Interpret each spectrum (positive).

{"Title": 1, "Pepmass": 352.3053, "mz_values": [85.102,89.058,103.036,123.114,131.069,133.084,134.085,136.053,141.165,151.091,164.096,174.050,177.099,185.030,195.078,195.122,196.125,209.095,217.156,220.862,231.067,233.191,271.162,274.254,291.242,291.277,295.119,313.285,333.077,335.277,336.280,337.289,350.177,352.309], "intensity_values": [16,26,2,2,3,29,2,3,2,4,5,3,3,2,3,100,11,2,2,2,2,3,2,2,2,2,2,2,3,40,11,3,2,2], "annotation": ["","","","","","","","","","","","","","","","C8H19O5+","","","","","","","","","","","","","","C18H39O5+","","","",""]}
Result: Tentative composition C18H42NO5+. This scan alone may not settle the call. (p = 0.71). Retention time: 5.9 min.
Candidates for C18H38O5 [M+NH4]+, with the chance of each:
2-[2-[2-(2-decoxyethoxy)ethoxy]ethoxy]ethanol, CCCCCCCCCCOCCOCCOCCOCCO 0.27
none of these 0.73

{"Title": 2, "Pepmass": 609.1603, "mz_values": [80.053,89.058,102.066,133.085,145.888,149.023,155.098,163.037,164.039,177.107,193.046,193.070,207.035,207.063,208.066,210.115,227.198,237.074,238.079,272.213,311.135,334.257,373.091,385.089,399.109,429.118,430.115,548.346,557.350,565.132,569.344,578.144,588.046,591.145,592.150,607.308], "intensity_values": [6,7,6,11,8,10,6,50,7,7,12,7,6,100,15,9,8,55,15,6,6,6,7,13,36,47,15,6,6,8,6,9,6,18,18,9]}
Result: The ion is C31H29O13+. This scan alone may not settle the call. Retention time: 5.7 min.

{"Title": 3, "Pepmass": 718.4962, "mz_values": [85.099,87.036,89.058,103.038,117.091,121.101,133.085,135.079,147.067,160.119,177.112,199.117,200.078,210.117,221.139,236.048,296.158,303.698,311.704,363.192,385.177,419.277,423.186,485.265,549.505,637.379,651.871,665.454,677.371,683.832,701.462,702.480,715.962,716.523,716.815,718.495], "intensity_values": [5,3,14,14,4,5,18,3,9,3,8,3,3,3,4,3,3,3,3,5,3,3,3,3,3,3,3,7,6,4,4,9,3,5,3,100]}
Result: Tentative composition C34H72NO14+. This scan alone may not settle the call. Retention time: 5.9 min.

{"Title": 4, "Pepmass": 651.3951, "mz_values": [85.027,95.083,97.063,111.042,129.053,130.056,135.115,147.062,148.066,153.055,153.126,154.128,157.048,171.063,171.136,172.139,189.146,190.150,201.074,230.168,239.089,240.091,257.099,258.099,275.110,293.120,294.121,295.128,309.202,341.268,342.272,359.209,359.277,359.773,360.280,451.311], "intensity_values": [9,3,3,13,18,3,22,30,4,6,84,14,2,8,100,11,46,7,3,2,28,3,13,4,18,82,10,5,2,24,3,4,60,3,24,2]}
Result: The ion is C32H59O13+. This scan alone may not settle the call. Retention time: 6.0 min.

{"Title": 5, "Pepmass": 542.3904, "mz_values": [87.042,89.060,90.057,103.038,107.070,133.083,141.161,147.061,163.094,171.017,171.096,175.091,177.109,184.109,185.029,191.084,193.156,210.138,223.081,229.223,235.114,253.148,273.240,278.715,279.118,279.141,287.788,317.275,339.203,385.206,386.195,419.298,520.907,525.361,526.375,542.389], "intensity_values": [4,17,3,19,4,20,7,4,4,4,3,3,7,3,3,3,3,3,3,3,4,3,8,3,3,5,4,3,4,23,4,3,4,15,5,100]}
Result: Tentative composition C26H56NO10+. This scan alone may not settle the call. Retention time: 5.9 min.

{"Title": 6, "Pepmass": 235.1676, "mz_values": [151.939,163.077,179.103,180.105,219.138,235.168], "intensity_values": [1,1,13,1,2,100], "annotation": ["","","C9H16NaO2+","","","C13H24NaO2+ precursor"]}
Result: Tentative composition C13H24NaO2+. (p = 0.60). Retention time: 5.9 min.

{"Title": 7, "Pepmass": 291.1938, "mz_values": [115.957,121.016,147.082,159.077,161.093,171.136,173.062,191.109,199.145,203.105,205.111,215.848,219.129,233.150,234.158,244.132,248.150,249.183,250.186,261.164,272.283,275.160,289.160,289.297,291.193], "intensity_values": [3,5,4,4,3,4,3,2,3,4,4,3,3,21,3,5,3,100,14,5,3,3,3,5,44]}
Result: The ion is C18H27O3+. This scan alone may not settle the call. Retention time: 5.7 min.

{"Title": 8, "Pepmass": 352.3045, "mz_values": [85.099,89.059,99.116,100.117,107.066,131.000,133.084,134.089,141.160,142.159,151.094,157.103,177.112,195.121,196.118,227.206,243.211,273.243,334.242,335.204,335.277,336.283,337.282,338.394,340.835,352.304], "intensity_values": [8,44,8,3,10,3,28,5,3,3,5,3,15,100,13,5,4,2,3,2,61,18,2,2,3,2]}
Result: Tentative composition C18H42NO5+. This scan alone may not settle the call. Retention time: 5.9 min.

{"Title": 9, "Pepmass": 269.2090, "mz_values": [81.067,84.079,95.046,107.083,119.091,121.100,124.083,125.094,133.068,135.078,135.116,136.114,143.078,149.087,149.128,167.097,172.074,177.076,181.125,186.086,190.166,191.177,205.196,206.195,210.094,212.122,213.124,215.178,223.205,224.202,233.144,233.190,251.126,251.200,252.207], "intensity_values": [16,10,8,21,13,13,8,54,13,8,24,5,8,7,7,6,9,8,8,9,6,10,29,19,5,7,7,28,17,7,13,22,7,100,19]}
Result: The ion is C16H29O3+. This scan alone may not settle the call. Retention time: 5.8 min.

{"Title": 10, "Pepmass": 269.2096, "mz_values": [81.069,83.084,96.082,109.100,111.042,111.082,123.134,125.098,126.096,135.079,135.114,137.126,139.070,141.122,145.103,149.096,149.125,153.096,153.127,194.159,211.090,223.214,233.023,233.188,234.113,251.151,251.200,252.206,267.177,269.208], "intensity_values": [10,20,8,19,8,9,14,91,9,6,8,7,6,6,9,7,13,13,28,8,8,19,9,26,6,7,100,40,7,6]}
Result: The ion is C16H29O3+. This scan alone may not settle the call. Some main peaks are unassigned, so the spectrum may be mixed. Retention time: 5.8 min.

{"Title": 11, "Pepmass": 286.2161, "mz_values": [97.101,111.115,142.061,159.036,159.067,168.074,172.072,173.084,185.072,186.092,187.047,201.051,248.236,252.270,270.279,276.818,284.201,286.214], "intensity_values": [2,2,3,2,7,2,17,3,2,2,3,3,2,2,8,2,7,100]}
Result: Tentative composition C19H28NO+. Retention time: 5.7 min.

{"Title": 12, "Pepmass": 609.1613, "mz_values": [89.058,133.085,149.021,163.038,164.040,165.086,177.108,193.050,194.053,207.063,208.068,226.131,237.074,238.079,313.072,322.194,342.219,359.073,385.095,391.288,399.105,400.107,415.193,429.116,430.117,531.977,547.115,549.321,577.136,578.134,589.665,591.152,592.148,595.370,606.351,607.366], "intensity_values": [8,14,17,46,7,5,6,16,7,100,25,6,63,9,7,6,6,8,14,6,47,6,5,44,7,7,6,6,19,6,5,25,11,5,11,7], "annotation": ["","C6H13O3+","","C9H7O3+","","","","C10H9O4+","","","","","C12H13O5+","","C17H13O6+","","","C18H15O8+","","","C21H19O8+","","","C22H21O9+","","","","","C30H25O12+","","","C31H27O12+","","","",""]}
Result: Likely formula C31H28O13 ([M+H]+, ion C31H29O13+). (p = 0.94). Retention time: 5.7 min.

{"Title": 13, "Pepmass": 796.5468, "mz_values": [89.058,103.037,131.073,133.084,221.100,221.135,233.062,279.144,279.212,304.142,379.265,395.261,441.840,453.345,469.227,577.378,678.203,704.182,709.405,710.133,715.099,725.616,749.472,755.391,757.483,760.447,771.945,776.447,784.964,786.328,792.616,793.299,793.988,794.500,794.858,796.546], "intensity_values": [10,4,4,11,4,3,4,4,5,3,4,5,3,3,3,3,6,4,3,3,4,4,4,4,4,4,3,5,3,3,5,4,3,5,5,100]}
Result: Tentative composition C42H80NNaO9P+. This ion alone may not settle the call. Retention time: 5.9 min.

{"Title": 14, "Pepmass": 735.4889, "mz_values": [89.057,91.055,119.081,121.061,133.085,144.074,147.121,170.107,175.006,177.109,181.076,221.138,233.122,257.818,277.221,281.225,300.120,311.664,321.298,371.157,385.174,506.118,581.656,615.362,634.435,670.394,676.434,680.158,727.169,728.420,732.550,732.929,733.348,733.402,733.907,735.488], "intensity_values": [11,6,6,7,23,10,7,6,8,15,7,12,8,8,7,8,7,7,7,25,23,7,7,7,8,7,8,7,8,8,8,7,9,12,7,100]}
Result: Fragments with one fitting formula: 119.081 C4H11N2O2+. Retention time: 5.8 min.

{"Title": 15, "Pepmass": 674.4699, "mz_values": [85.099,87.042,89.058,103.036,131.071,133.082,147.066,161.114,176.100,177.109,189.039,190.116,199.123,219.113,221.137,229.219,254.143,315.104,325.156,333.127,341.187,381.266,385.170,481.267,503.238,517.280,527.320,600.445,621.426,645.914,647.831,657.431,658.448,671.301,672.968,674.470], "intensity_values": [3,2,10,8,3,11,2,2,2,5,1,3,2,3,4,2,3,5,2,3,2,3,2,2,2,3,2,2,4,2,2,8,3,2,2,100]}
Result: Tentative composition C32H68NO13+. This scan alone may not settle the call. Retention time: 5.9 min.

{"Title": 16, "Pepmass": 673.3774, "mz_values": [85.100,87.041,89.058,103.036,129.051,133.087,141.165,147.062,155.098,177.107,187.058,191.084,211.128,221.139,235.116,315.104,316.105,317.110,333.123,357.182,361.275,364.215,381.258,382.267,491.329,503.243,504.253,517.288,527.318,528.319,529.327,621.413,622.397,657.446,665.083,673.376], "intensity_values": [1,2,3,6,1,3,2,2,1,2,1,1,2,1,2,11,1,1,1,1,1,1,7,2,1,7,2,2,5,2,1,1,1,2,1,100], "annotation": ["","","","","C4H10NaO3+","","","","","","C6H12NaO5+","C15H11+","","","C10H19O6+","C12H20NaO8+","","","","","C23H37O3+","","C20H38NaO5+","","","C22H40NaO11+","","","C26H48NaO9+","","","","","","","C32H58NaO13+ precursor"]}
Result: Likely formula C32H58O13 ([M+Na]+, ion C32H58NaO13+). (p = 0.75). Retention time: 6.0 min.
Candidates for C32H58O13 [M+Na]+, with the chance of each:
Rha-Rha-C10-C10, CCCCCCCC(CC(=O)O)OC(=O)CC(CCCCCCC)OC1OC(C)C(O)C(O)C1OC1OC(C)C(O)C(O)C1O 0.36
CCCCCCCC(CC(=O)O)OC(=O)CC(CCCCCCC)OC1OC(C)C(O)C(OC2OC(C)C(O)C(O)C2O)C1O 0.11
CCCCCC(C)C(CC(=O)O)OC(=O)CC(OC1OC(C)C(O)C(O)C1OC1OC(C)C(O)C(O)C1O)C(C)CCCCC 0.09
CCCCCCCC(CC(=O)O)OC(=O)CC(CCCCCCC)OC1(OC2OC(C)C(O)C(O)C2O)COC(C)C(O)C1O 0.09
none of these 0.35

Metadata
Organism or sample type: Homo sapiens
Acquired on: maXis
Study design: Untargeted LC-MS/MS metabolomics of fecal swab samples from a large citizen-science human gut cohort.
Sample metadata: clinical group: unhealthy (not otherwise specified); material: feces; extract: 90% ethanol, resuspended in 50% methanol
Project: AmericanGut3K dataset
MassIVE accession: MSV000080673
